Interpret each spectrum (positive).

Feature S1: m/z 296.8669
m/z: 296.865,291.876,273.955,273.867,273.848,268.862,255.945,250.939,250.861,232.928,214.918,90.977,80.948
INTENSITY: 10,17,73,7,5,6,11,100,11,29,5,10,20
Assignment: Reads as inorganic or metal-containing ion. CE 10.

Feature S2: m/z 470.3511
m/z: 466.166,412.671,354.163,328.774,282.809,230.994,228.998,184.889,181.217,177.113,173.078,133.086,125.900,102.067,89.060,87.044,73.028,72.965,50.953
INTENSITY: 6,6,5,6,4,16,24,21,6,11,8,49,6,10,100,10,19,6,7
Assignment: By mass alone: 133.086 C6H13O3+, 89.060 C4H9O2+, 87.044 C4H7O2+, 73.028 C3H5O2+. Commonly read as 133.086 (polyethylene glycol unit), 89.060 (polyethylene glycol unit), though other structures fit. No confident formula. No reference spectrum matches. CE 40.

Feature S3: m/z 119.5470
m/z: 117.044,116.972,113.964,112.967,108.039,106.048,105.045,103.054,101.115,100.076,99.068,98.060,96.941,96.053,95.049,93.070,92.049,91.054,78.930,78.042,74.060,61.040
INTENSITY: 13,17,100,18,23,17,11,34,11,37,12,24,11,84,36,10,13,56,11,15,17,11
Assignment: No confident formula. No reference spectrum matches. CE 20.

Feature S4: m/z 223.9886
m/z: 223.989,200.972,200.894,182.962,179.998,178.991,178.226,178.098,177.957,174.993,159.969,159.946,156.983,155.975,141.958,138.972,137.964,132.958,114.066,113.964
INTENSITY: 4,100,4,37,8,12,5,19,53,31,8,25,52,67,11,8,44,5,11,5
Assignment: Reads as inorganic or metal-containing ion. CE 20.

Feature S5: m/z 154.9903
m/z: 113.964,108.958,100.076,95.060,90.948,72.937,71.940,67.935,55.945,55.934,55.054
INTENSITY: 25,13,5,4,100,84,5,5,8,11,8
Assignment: Reads as inorganic or metal-containing ion. CE 60.

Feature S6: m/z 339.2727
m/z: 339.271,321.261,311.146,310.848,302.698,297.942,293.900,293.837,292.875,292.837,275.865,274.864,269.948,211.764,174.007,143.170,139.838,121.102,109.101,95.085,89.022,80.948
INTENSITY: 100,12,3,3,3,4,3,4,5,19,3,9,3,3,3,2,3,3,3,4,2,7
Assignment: By mass alone: 121.102 C9H13+, 109.101 C8H13+, 95.085 C7H11+. No confident formula. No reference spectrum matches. CE 20.

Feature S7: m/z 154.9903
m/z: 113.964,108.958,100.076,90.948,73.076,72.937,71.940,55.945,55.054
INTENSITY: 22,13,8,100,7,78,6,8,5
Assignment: Reads as inorganic or metal-containing ion. CE 50.

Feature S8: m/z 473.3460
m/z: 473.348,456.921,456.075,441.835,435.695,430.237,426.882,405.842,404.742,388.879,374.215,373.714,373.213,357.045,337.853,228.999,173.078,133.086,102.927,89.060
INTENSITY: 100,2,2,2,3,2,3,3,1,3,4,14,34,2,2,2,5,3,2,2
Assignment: By mass alone: 133.086 C6H13O3+, 89.060 C4H9O2+. No confident formula. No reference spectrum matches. CE 10.

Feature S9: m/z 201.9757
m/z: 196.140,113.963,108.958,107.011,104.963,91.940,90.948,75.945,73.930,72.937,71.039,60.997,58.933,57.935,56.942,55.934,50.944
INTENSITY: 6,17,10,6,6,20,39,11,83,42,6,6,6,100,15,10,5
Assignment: Reads as inorganic or metal-containing ion. CE 80.

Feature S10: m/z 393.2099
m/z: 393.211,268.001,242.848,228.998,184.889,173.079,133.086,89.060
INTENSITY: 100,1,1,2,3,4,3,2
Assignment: Likely Octaethylene glycol, OCCOCCOCCOCCOCCOCCOCCOCCO (C16H34O9, [M+Na]+). CE 15.
Structure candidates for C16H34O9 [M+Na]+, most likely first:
- Octaethylene glycol, OCCOCCOCCOCCOCCOCCOCCOCCO: 0.75
- something else: 0.25
Assigned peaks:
- 393.211: precursor
- 173.079: C6H14NaO4+
- 133.086: C6H13O3+ (piece *CCOCCOCCO)
- 89.060: C4H9O2+ (piece *CCOCCO)

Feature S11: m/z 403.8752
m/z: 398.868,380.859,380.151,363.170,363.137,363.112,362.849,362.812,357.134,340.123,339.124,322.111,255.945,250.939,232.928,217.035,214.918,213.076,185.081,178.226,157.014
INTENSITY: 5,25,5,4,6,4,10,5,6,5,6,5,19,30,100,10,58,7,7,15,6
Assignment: Reads as inorganic or metal-containing ion. CE 15.

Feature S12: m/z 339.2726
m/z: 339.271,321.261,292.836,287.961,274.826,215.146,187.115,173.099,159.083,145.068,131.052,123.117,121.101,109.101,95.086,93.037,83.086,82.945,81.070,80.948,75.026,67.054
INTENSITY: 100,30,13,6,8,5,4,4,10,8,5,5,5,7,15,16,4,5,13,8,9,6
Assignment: Precursor loses H2O to 321.261. Ranked ion formulas (unconfirmed): C21H39OS+ 0.64. If C21H39OS+: main product ions: 321.261 C21H37S+, 215.146 C12H23OS+, 187.115 C10H19OS+, 173.099 C9H17OS+, 159.083 C8H15OS+, 145.068 C7H13OS+, 131.052 C6H11OS+, 123.117 C9H15+, 121.101 C9H13+, 109.101 C8H13+, 95.086 C7H11+, 93.037 C3H9OS+, 83.086 C6H11+, 81.070 C6H9+, 75.026 C3H7S+, 67.054 C5H7+. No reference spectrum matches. CE 30.

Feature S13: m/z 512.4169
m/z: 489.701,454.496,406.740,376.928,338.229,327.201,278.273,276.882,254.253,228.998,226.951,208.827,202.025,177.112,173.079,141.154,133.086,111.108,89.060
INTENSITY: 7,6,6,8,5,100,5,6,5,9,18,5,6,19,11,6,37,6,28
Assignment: Likely formula C26H54O8 ([M+NH4]+, ion C26H58NO8+). CE 20.
Structure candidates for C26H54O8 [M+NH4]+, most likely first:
- Dodecylheptaglycol, CCCCCCCCCCCCOCCOCCOCCOCCOCCOCCOCCO: 0.43
- something else: 0.57
Assigned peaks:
- 327.201: C14H31O8+ loss of C12H27N
- 177.112: C8H17O4+
- 133.086: C6H13O3+
- 89.060: C4H9O2+

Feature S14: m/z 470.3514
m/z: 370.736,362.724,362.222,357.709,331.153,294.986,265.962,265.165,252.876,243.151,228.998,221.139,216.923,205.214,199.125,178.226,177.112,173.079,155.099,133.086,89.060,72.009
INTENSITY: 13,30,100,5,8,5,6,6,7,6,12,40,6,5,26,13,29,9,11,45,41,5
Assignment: By mass alone: 133.086 C6H13O3+, 89.060 C4H9O2+. Commonly read as 133.086 (polyethylene glycol unit), 89.060 (polyethylene glycol unit), though other structures fit. No confident formula. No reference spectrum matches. CE 20.

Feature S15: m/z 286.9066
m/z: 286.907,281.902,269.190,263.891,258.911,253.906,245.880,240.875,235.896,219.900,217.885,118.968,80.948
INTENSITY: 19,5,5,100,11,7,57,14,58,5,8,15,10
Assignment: Reads as inorganic or metal-containing ion. CE 20.

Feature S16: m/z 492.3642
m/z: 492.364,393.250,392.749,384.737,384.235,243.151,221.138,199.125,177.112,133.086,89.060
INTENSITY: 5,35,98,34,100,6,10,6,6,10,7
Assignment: By mass alone: 133.086 C6H13O3+, 89.060 C4H9O2+. No confident formula. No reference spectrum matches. CE 15.

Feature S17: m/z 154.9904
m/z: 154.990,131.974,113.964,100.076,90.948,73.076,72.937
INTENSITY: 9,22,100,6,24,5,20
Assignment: Reads as inorganic or metal-containing ion. CE 20.

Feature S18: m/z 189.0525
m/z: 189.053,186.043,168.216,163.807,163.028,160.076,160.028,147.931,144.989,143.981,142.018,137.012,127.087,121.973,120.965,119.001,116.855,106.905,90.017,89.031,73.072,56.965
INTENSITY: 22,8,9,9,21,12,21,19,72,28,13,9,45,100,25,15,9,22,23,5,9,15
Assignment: Reads as inorganic or metal-containing ion. A better scan would help confirm this. CE 20.

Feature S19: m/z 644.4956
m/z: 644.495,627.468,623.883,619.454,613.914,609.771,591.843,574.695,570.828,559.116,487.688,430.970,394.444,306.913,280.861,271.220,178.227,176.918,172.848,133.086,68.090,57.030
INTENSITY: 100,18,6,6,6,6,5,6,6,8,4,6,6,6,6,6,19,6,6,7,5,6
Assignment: Best ion formula, uncertain: C32H70NO11+. A better scan would help confirm this. CE 10.

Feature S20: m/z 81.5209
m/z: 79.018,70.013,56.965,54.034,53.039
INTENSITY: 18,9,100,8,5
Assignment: No confident formula. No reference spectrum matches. CE 30.

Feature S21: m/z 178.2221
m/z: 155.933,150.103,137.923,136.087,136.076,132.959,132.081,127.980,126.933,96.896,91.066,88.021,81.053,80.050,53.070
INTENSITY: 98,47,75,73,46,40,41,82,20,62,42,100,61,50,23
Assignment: No confident formula. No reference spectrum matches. CE 30.

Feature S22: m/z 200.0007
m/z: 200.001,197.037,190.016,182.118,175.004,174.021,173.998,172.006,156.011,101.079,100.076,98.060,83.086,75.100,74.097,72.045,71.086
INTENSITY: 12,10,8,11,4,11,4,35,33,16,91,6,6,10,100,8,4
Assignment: Probably not a sample metabolite as such: iron adduct ion, FeC6H10NO3+. A better scan would help confirm this. CE 25.

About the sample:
Source given for the study: Homo sapiens
Study: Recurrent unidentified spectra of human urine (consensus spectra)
